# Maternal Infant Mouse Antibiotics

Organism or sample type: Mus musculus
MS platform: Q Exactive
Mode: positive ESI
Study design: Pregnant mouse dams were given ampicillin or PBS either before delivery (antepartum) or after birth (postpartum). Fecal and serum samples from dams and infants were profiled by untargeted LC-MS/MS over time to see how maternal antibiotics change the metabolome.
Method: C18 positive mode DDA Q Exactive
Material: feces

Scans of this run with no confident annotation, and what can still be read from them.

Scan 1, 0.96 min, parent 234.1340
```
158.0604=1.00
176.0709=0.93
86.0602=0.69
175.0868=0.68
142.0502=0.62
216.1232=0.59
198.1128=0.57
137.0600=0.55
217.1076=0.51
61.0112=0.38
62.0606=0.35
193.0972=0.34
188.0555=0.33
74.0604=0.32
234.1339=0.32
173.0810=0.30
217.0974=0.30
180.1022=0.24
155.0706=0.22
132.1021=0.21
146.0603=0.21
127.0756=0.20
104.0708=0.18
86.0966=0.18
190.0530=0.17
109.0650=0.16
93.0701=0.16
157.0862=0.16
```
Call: Likely formula C10H19NO5 ([M+H]+, ion C10H20NO5+).
Fragment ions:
m/z 234.1339 C10H20NO5+ precursor
m/z 217.1076 C10H17O5+ loss of NH3
m/z 216.1232 C10H18NO4+ loss of H2O
m/z 198.1128 C10H16NO3+ loss of 2 H2O
m/z 180.1022 C10H14NO2+ loss of 3 H2O
m/z 173.0810 C8H13O4+ loss of C2H7NO
m/z 157.0862 C8H13O3+ loss of C2H7NO2
m/z 155.0706 C8H11O3+ loss of C2H9NO2
m/z 146.0603 C9H8NO+ loss of CH12O4
m/z 137.0600 C8H9O2+ loss of C2H11NO3
m/z 132.1021 C6H14NO2+ loss of C4H6O3
m/z 127.0756 C7H11O2+ loss of C3H9NO3
m/z 109.0650 C7H9O+ loss of C3H11NO4
m/z 104.0708 C4H10NO2+ loss of C6H10O3
m/z 93.0701 C7H9+ loss of C3H11NO5
m/z 86.0966 C5H12N+ loss of C5H8O5
m/z 86.0602 C4H8NO+ loss of C6H12O4
m/z 74.0604 C3H8NO+ loss of C7H12O4
m/z 62.0606 C2H8NO+ loss of C8H12O4

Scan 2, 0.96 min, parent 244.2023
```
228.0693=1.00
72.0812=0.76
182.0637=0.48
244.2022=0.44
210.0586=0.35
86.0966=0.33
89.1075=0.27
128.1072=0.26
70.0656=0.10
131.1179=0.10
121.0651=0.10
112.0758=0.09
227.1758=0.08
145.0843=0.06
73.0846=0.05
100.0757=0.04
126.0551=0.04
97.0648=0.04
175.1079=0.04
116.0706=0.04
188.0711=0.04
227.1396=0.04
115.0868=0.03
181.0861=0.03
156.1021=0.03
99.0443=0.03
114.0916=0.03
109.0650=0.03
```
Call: Fragments with one fitting formula: 131.1179 C6H15N2O+, 128.1072 C7H14NO+, 112.0758 C6H10NO+, 89.1075 C4H13N2+, 86.0966 C5H12N+, 72.0812 C4H10N+, 70.0656 C4H8N+. No formula scored well. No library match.

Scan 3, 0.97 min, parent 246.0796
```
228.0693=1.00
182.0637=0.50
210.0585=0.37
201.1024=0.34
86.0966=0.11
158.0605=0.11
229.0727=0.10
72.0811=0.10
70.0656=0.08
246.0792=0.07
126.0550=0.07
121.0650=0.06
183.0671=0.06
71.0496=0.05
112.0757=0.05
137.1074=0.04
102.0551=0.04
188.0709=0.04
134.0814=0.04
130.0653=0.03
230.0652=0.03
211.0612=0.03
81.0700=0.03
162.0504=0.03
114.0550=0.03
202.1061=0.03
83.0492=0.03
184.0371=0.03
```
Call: Likely formula C10H15NO4S ([M+H]+, ion C10H16NO4S+).
Fragment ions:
m/z 246.0792 C10H16NO4S+ precursor
m/z 228.0693 C10H14NO3S+ loss of H2O
m/z 210.0585 C10H12NO2S+ loss of 2 H2O
m/z 182.0637 C9H12NOS+ loss of CH2O2 + H2O
m/z 158.0605 C10H8NO+ loss of H8O3S
m/z 126.0550 C6H8NO2+ loss of C4H8O2S
m/z 121.0650 C8H9O+ loss of C2H7NO3S
m/z 112.0757 C6H10NO+ loss of C4H6O3S
m/z 86.0966 C5H12N+ loss of C5H4O4S
m/z 72.0811 C4H10N+ loss of C6H6O4S
m/z 71.0496 C4H7O+ loss of C6H9NO3S
m/z 70.0656 C4H8N+ loss of C6H8O4S

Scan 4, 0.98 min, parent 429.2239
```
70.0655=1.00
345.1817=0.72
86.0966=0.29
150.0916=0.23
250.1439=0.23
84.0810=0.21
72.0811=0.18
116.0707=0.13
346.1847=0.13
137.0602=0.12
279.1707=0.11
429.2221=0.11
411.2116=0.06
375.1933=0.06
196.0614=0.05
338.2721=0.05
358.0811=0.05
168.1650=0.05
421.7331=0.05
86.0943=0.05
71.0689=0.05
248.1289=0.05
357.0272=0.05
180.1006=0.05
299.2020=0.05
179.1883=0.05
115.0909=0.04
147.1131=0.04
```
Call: Likely formula C20H32N2O8 ([M+H]+, ion C20H33N2O8+). Likely class: Phenols.
Candidates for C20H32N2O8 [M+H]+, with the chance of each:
COc1cc(CCC(=O)NCCCCNCC(=O)C(O)C(O)C(O)CO)ccc1O (in silico) (0.22)
not listed (0.78)
Fragment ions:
m/z 429.2221 C20H33N2O8+ precursor
m/z 345.1817 C19H25N2O4+ loss of CH8O4
m/z 279.1707 C15H23N2O3+ loss of C5H10O5
m/z 250.1439 C14H20NO3+ loss of C6H13NO5
m/z 248.1289 C14H18NO3+ loss of C6H15NO5
m/z 196.0614 C9H10NO4+
m/z 150.0916 C9H12NO+
m/z 147.1131 C6H15N2O2+
m/z 137.0602 C8H9O2+
m/z 116.0707 C5H10NO2+
m/z 86.0966 C5H12N+
m/z 84.0810 C5H10N+
m/z 72.0811 C4H10N+
m/z 70.0655 C4H8N+

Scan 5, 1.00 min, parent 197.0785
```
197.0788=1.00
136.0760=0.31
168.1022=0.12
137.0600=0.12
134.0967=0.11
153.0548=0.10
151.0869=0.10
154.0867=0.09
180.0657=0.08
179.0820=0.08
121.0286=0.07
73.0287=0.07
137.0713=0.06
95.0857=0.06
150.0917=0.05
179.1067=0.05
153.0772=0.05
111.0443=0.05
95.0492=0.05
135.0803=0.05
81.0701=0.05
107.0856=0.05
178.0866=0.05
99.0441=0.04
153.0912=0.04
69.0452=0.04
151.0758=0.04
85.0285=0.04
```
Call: Fragments with one fitting formula: 153.0772 C6H9N4O+, 153.0548 C8H9O3+, 151.0869 C8H11N2O+, 137.0713 C7H9N2O+, 99.0441 C5H7O2+, 95.0857 C7H11+, 85.0285 C4H5O2+, 81.0701 C6H9+, 73.0287 C3H5O2+, 69.0452 C3H5N2+. No formula scored well. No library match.

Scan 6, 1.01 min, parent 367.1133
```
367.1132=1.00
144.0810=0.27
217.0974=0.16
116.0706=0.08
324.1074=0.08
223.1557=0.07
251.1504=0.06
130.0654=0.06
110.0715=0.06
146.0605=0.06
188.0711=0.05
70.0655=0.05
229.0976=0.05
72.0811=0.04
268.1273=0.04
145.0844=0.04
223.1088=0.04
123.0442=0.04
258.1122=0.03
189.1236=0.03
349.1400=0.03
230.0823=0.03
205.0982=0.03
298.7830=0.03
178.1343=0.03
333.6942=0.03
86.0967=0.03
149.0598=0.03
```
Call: Mass differences fit HNCO to 324.1074. Fragments with one fitting formula: 144.0810 C10H10N+, 130.0654 C9H8N+, 123.0442 C7H7O2+, 116.0706 C5H10NO2+, 110.0715 C5H8N3+, 86.0967 C5H12N+, 72.0811 C4H10N+, 70.0655 C4H8N+. No formula scored well. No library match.

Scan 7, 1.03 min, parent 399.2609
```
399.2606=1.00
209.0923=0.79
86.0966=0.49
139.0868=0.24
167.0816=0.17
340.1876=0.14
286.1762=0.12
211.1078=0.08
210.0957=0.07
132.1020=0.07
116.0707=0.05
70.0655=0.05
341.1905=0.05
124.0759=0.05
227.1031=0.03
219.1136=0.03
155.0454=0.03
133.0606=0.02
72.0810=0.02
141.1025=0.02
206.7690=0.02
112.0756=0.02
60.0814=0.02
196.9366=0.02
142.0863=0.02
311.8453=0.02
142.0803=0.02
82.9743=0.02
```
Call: Ion formula probably C19H35N4O5+. The call may need more than this one scan.
Fragment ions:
m/z 399.2606 C19H35N4O5+ precursor
m/z 340.1876 C16H26N3O5+ loss of C3H9N
m/z 286.1762 C13H24N3O4+ loss of C6H11NO
m/z 227.1031 C10H15N2O4+ loss of C9H20N2O
m/z 211.1078 C10H15N2O3+ loss of C9H20N2O2
m/z 209.0923 C10H13N2O3+ loss of C9H22N2O2
m/z 167.0816 C8H11N2O2+
m/z 139.0868 C7H11N2O+
m/z 132.1020 C6H14NO2+
m/z 124.0759 C7H10NO+
m/z 116.0707 C5H10NO2+
m/z 86.0966 C5H12N+
m/z 70.0655 C4H8N+

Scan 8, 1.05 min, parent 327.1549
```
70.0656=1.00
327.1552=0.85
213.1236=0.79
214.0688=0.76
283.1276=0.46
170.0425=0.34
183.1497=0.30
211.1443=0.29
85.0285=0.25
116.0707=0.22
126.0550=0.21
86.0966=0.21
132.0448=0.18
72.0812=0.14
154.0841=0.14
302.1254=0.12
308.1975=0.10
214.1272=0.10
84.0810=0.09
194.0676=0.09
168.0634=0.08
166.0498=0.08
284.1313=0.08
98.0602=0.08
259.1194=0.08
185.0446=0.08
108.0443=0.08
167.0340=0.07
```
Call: Fragments with one fitting formula: 166.0498 C8H8NO3+, 126.0550 C6H8NO2+, 116.0707 C5H10NO2+, 108.0443 C6H6NO+, 98.0602 C5H8NO+, 86.0966 C5H12N+, 85.0285 C4H5O2+, 84.0810 C5H10N+, 72.0812 C4H10N+, 70.0656 C4H8N+. No formula scored well. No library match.
